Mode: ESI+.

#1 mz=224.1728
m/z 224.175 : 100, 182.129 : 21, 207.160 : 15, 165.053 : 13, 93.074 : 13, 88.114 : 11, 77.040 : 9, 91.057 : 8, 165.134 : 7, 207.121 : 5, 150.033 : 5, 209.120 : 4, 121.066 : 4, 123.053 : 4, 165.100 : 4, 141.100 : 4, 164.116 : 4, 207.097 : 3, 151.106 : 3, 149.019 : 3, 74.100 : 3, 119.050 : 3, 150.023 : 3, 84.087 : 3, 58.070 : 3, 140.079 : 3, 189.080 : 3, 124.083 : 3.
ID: Neutral losses: C3H9N to 165.100. Observed at 17.8 min.

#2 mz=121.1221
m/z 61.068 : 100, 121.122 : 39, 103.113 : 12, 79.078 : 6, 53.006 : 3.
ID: Ion formula probably C6H17O2+. Much of the strong signal is not assigned to this ion. Observed at 18.6 min.

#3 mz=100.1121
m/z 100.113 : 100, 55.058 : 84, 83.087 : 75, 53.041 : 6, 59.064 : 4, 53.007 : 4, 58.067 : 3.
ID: Composition C6H14N+; not identified further. Observed at 17.9 min.

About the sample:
Organism or sample type: Homo sapiens
This injection: genotype: ACADM knockdown (shACADM4); strain: GSC 8-11; material: cultured cells
Data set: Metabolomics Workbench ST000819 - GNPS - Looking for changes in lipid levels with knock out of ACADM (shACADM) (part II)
Tags: Metabolomics Workbench, ST000819, MS analysis
